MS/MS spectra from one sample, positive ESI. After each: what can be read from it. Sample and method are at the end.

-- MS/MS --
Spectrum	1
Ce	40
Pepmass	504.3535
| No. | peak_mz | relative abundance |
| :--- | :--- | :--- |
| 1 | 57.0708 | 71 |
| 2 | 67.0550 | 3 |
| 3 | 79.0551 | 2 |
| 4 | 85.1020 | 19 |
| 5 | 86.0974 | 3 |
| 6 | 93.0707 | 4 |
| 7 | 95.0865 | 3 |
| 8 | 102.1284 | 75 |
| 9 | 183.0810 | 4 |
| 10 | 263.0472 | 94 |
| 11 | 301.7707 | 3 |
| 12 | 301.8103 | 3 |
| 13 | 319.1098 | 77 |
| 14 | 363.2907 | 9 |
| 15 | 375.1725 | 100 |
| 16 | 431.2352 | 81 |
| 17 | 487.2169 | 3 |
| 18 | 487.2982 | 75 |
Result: Low-mass fragments fit 102.1284 C6H16N+, 85.1020 C6H13+. The spectrum may be mixed. tR 1.6 min.

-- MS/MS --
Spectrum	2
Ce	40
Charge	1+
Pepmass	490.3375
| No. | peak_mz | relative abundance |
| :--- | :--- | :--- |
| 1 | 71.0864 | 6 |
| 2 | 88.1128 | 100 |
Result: Low-mass fragments fit 88.1128 C5H14N+, 71.0864 C5H11+. Formula candidates: C25H48NO8+, score 0.84. tR 1.6 min.

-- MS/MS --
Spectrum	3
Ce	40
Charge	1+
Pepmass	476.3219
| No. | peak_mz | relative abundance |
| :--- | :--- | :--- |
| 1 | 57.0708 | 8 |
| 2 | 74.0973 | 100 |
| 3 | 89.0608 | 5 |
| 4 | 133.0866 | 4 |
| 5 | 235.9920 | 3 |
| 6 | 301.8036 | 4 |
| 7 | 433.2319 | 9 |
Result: Formula candidates: C24H46NO8+, score 0.53. Assuming C24H46NO8+: fragment formulas: 133.0866 C6H13O3+, 89.0608 C4H9O2+, 57.0708 C4H9+. tR 1.6 min.

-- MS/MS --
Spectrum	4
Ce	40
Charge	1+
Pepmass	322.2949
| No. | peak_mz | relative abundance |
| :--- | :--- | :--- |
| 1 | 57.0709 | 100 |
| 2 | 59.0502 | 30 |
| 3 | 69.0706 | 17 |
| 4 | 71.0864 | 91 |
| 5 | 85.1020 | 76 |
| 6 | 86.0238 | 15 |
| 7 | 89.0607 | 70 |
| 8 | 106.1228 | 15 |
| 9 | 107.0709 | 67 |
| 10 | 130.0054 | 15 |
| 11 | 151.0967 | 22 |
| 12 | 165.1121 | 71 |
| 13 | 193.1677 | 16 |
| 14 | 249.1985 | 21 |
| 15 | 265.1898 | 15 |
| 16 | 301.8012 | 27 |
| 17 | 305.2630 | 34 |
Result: Low-mass fragments fit 107.0709 C4H11O3+, 89.0607 C4H9O2+, 86.0238 C3H4NO2+, 85.1020 C6H13+, 71.0864 C5H11+, 69.0706 C5H9+. Commonly read as 89.0607 (polyethylene glycol unit), though other structures fit. tR 1.6 min.

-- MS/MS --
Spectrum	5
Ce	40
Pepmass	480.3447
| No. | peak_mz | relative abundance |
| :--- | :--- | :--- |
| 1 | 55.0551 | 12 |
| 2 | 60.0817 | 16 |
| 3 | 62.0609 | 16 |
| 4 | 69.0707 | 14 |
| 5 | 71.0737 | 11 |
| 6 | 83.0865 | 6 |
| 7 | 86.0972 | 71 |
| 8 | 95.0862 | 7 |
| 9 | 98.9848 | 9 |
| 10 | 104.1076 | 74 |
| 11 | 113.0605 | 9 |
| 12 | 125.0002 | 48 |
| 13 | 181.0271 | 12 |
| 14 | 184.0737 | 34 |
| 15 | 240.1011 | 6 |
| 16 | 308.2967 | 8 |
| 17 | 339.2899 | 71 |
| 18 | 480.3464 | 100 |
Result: Probably LPC O-16:1, C24H50NO6P, as [M+H]+. The spectrum may be mixed. tR 1.7 min.
Annotated peaks: m/z 55.0551 C4H7+; m/z 60.0817 C3H10N+; m/z 62.0609 C2H8NO+; m/z 69.0707 C5H9+; m/z 83.0865 C6H11+; m/z 86.0972 C5H12N+; m/z 95.0862 C7H11+; m/z 98.9848 H4O4P+; m/z 104.1076 C5H14NO+; m/z 113.0605 C6H9O2+; m/z 125.0002 C2H6O4P+; m/z 181.0271 C5H10O5P+; m/z 184.0737 C5H15NO4P+; m/z 240.1011 C8H19NO5P+; m/z 308.2967 C20H38NO+; m/z 480.3464 C24H51NO6P+ precursor

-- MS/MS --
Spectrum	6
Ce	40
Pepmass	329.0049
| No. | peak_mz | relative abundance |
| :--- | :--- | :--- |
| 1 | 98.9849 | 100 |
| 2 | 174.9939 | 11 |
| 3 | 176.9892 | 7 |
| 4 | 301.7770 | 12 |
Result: Tentative composition C9H19Cl3O4P+. What was isolated is the M+2 isotope of that ion. tR 1.8 min.

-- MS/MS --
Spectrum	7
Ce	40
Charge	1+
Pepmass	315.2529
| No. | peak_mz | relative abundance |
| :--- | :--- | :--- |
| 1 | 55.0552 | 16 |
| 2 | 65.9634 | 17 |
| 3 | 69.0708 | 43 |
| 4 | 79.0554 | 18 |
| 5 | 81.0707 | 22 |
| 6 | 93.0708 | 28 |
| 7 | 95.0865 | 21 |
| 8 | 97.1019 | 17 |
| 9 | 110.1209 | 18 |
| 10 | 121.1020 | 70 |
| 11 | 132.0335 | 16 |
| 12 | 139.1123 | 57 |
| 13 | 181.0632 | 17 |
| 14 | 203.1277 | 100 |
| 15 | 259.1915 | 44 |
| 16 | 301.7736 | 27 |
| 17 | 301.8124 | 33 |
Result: [M+H]+ of C18H34O4; best candidate, uncertain: Dibutyl sebacate, CCCCOC(=O)CCCCCCCCC(=O)OCCCC. tR 1.8 min.
Structure candidates for C18H34O4 [M+H]+, most likely first: Dibutyl sebacate, CCCCOC(=O)CCCCCCCCC(=O)OCCCC, p=0.67; 1-O-butyl 10-O-(2-methylpropyl) decanedioate, CCCCOC(=O)CCCCCCCCC(=O)OCC(C)C, p=0.04; something else, p=0.29
Annotated peaks: m/z 55.0552 C4H7+; m/z 69.0708 C5H9+; m/z 79.0554 C6H7+; m/z 81.0707 C6H9+; m/z 93.0708 C7H9+; m/z 95.0865 C7H11+; m/z 97.1019 C7H13+; m/z 121.1020 C9H13+; m/z 139.1123 C9H15O+; m/z 259.1915 C14H27O4+

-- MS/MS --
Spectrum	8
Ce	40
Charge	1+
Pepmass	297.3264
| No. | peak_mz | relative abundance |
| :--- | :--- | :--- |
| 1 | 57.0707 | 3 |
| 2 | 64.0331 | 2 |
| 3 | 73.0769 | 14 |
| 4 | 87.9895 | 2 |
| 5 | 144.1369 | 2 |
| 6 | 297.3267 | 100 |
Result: Tentative composition C19H41N2+. tR 2.0 min.
Annotated peaks: m/z 57.0707 C4H9+; m/z 73.0769 C3H9N2+; m/z 297.3267 C19H41N2+ precursor

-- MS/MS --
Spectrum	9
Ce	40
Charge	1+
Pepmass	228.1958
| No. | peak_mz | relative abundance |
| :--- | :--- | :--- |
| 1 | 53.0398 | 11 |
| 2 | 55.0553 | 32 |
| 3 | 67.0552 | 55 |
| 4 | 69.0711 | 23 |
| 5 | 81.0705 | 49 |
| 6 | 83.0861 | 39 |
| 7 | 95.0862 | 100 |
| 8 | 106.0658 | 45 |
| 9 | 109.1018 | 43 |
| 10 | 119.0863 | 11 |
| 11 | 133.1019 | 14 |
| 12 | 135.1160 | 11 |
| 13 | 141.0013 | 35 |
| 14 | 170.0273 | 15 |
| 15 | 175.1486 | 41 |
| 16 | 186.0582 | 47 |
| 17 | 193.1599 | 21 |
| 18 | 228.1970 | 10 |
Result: Likely formula C13H25NO2 ([M+H]+, ion C13H26NO2+). tR 2.1 min.
Annotated peaks: m/z 53.0398 C4H5+; m/z 55.0553 C4H7+; m/z 67.0552 C5H7+; m/z 69.0711 C5H9+; m/z 81.0705 C6H9+; m/z 83.0861 C6H11+; m/z 95.0862 C7H11+; m/z 106.0658 C7H8N+; m/z 109.1018 C8H13+; m/z 119.0863 C9H11+; m/z 133.1019 C10H13+; m/z 175.1486 C13H19+; m/z 193.1599 C13H21O+; m/z 228.1970 C13H26NO2+ precursor

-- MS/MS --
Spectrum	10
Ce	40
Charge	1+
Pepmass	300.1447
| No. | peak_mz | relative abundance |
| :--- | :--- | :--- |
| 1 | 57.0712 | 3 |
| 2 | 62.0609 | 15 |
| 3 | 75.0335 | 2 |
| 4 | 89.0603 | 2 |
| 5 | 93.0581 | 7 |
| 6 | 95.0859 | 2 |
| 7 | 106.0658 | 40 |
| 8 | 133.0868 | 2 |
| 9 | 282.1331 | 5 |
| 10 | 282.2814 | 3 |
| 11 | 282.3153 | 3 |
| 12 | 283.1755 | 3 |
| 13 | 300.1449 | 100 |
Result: Formula candidates: C14H22NO6+, score 0.88. The first would be C14H21NO6 as [M+H]+. Assuming C14H22NO6+: peaks explained: 133.0868 C6H13O3+, 106.0658 C7H8N+, 95.0859 C7H11+, 89.0603 C4H9O2+, 62.0609 C2H8NO+, 57.0712 C4H9+. tR 2.2 min.

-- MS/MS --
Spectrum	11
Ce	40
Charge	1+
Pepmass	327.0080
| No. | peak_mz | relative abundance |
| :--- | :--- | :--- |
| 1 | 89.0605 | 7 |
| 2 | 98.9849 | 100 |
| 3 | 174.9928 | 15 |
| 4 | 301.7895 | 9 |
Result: Composition C9H19Cl3O4P+; not identified further. tR 2.3 min.

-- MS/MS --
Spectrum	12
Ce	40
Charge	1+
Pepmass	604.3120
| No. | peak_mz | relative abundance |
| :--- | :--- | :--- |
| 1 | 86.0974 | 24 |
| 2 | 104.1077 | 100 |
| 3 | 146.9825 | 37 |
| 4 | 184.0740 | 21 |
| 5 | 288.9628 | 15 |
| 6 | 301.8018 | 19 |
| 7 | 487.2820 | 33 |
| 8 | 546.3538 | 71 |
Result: Low-mass fragments fit 104.1077 C5H14NO+, 86.0974 C5H12N+. Commonly read as 104.1077 (choline), though other structures fit. tR 2.3 min.

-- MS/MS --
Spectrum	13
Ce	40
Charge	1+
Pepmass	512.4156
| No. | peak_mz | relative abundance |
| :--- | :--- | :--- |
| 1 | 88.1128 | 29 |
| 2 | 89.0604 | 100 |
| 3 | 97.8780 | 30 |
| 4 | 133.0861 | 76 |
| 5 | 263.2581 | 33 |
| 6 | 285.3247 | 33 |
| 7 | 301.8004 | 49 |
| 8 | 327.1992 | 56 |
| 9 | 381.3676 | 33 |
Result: Tentative composition C26H58NO8+. tR 2.4 min.

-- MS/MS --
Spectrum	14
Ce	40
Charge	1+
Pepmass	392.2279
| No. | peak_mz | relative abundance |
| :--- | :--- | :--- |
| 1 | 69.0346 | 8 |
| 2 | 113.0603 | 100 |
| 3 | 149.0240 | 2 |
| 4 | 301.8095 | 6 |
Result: Tentatively C=C(C)C(=O)OCCOCCOCCOCCOCCOC(=O)C(=C)C or a related isomer (C18H30O8, [M+NH4]+). tR 2.5 min.
Structure candidates for C18H30O8 [M+NH4]+, most likely first: C=C(C)C(=O)OCCOCCOCCOCCOCCOC(=O)C(=C)C, p=0.37; something else, p=0.63
Annotated peaks: m/z 69.0346 C4H5O+; m/z 113.0603 C6H9O2+

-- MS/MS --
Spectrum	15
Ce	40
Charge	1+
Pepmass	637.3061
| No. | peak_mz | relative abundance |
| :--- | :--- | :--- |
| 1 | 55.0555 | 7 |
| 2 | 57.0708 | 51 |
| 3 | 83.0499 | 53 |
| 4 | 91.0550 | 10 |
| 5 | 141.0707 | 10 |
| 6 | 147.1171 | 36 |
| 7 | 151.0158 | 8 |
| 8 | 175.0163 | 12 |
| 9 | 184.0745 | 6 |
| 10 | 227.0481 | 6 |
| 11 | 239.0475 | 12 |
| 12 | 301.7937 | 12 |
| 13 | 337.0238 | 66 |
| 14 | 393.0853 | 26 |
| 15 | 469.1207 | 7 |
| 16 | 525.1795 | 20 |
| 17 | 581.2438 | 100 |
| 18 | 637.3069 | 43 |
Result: Tentative composition C33H51O8P2+. tR 2.6 min.

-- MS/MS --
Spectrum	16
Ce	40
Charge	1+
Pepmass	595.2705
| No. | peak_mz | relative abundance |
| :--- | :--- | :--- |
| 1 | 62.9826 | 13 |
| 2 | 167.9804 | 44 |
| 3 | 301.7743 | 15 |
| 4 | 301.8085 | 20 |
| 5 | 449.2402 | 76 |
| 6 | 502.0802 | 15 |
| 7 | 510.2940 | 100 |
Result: Formula candidates: C33H38F3N4OS+, score 0.08. tR 2.7 min.

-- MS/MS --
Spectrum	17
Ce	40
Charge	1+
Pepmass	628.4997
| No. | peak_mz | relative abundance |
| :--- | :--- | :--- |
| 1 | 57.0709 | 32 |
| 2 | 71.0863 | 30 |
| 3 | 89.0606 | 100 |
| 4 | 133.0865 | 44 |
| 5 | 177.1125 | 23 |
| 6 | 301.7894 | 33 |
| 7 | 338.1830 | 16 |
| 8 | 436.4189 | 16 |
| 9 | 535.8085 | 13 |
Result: Likely formula C32H66O10 ([M+NH4]+, ion C32H70NO10+). Class: Organooxygen compounds. tR 2.8 min.
Structure candidates for C32H66O10 [M+NH4]+, most likely first: CCCCCCCCCCCCCCOCCOCCOCCOCCOCCOCCOCCOCCOCCO, p=0.50; something else, p=0.50
Annotated peaks: m/z 57.0709 C4H9+; m/z 71.0863 C5H11+; m/z 89.0606 C4H9O2+; m/z 133.0865 C6H13O3+; m/z 177.1125 C8H17O4+; m/z 338.1830 C14H28NO8+

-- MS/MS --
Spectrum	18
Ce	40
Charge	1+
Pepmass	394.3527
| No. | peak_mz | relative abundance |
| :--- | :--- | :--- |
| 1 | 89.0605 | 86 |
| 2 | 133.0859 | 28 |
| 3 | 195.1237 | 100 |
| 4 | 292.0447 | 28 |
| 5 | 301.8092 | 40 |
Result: Tentatively 2-[2-[2-(2-tridecoxyethoxy)ethoxy]ethoxy]ethanol, CCCCCCCCCCCCCOCCOCCOCCOCCO or a related isomer (C21H44O5, [M+NH4]+). Class: Organooxygen compounds. tR 2.8 min.
Structure candidates for C21H44O5 [M+NH4]+, most likely first: 2-[2-[2-(2-tridecoxyethoxy)ethoxy]ethoxy]ethanol, CCCCCCCCCCCCCOCCOCCOCCOCCO, p=0.35; 2-[2-[2-[2-(11-methyldodecoxy)ethoxy]ethoxy]ethoxy]ethanol, CC(C)CCCCCCCCCCOCCOCCOCCOCCO, p=0.04; something else, p=0.61
Annotated peaks: m/z 195.1237 C8H19O5+

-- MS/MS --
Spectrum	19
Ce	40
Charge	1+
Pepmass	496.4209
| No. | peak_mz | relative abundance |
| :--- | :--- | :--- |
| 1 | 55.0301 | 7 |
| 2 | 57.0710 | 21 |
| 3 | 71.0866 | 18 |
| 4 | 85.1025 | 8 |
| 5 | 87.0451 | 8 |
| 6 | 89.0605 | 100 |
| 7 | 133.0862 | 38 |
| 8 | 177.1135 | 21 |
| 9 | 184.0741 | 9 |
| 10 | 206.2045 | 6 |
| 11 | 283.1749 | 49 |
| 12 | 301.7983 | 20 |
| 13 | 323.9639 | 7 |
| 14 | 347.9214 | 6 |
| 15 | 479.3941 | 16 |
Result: Likely formula C26H54O7 ([M+NH4]+, ion C26H58NO7+). tR 2.8 min.
Structure candidates for C26H54O7 [M+NH4]+, most likely first: 3,6,9,12,15,18-Hexaoxadotriacontan-1-ol, CCCCCCCCCCCCCCOCCOCCOCCOCCOCCOCCO, p=0.30; CCCCCCCCCCCCC(C)OCCOCCOCCOCCOCCOCCO (in silico), p=0.07; something else, p=0.63
Annotated peaks: m/z 57.0710 C4H9+; m/z 71.0866 C5H11+; m/z 85.1025 C6H13+; m/z 87.0451 C4H7O2+

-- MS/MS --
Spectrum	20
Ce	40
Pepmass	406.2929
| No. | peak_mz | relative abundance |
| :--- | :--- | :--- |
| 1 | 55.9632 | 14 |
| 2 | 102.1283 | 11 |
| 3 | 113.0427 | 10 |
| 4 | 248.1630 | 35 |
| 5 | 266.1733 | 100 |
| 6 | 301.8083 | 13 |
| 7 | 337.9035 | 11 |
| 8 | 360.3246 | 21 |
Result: Low-mass fragments fit 102.1283 C6H16N+. tR 3.0 min.

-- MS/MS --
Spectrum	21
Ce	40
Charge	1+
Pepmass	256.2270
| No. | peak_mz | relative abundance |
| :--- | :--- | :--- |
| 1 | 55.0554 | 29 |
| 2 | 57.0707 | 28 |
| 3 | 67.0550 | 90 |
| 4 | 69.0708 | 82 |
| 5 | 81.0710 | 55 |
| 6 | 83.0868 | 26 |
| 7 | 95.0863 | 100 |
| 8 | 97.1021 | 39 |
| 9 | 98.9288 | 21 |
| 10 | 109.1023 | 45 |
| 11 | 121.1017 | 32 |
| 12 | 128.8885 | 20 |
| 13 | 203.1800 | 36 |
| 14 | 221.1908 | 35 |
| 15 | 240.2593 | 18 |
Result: Likely formula C15H26O2 ([M+NH4]+, ion C15H30NO2+). tR 3.0 min.
Annotated peaks: m/z 55.0554 C4H7+; m/z 57.0707 C4H9+; m/z 67.0550 C5H7+; m/z 69.0708 C5H9+; m/z 81.0710 C6H9+; m/z 83.0868 C6H11+; m/z 95.0863 C7H11+; m/z 97.1021 C7H13+; m/z 109.1023 C8H13+; m/z 121.1017 C9H13+; m/z 203.1800 C15H23+; m/z 221.1908 C15H25O+

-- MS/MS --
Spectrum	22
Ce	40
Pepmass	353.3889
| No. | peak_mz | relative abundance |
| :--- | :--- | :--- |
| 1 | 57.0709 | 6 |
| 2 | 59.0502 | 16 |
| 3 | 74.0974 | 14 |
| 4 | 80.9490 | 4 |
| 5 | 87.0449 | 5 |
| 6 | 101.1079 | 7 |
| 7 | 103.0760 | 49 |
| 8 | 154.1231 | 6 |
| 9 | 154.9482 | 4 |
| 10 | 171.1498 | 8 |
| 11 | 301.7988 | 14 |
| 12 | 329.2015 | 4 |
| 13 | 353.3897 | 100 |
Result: Low-mass fragments fit 103.0760 C5H11O2+, 101.1079 C5H13N2+, 87.0449 C4H7O2+, 74.0974 C4H12N+. The spectrum may be mixed. tR 3.1 min.

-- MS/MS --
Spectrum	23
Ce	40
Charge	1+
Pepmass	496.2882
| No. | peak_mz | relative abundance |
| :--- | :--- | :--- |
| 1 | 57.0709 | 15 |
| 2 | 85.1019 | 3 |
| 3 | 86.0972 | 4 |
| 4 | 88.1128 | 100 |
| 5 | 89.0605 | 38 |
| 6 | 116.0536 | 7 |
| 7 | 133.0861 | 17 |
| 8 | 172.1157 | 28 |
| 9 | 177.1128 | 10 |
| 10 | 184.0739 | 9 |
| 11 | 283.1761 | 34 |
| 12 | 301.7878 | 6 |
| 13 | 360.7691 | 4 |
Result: Low-mass fragments fit 89.0605 C4H9O2+, 88.1128 C5H14N+. Commonly read as 89.0605 (polyethylene glycol unit), though other structures fit. Formula candidates: C24H43NNaO8+, score 0.22. The spectrum may be mixed. tR 3.3 min.

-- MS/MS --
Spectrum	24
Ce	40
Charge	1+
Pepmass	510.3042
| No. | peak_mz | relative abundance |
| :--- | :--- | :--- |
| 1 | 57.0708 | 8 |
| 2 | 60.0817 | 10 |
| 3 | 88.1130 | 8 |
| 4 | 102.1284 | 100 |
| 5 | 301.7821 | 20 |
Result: Low-mass fragments fit 102.1284 C6H16N+, 88.1130 C5H14N+. tR 3.3 min.

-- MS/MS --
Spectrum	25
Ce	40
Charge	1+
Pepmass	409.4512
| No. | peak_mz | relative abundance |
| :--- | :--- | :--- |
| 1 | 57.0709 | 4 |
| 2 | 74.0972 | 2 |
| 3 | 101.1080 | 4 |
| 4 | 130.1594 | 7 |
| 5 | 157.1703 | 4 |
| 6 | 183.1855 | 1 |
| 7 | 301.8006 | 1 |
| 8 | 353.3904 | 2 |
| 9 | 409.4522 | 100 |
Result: Tentative composition C27H57N2+. Another ion of the same compound would help confirm this. tR 3.5 min.
Annotated peaks: m/z 57.0709 C4H9+; m/z 74.0972 C4H12N+; m/z 101.1080 C5H13N2+; m/z 130.1594 C8H20N+; m/z 157.1703 C9H21N2+; m/z 353.3904 C23H49N2+; m/z 409.4522 C27H57N2+ precursor

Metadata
Organism or sample type: Homo sapiens
MS platform: Thermo Q Exactive HF hybrid Orbitrap
Treatment: mock infection (DMEM only)
Time: 4 days
Strain: A549
Material: A549 cells
Study: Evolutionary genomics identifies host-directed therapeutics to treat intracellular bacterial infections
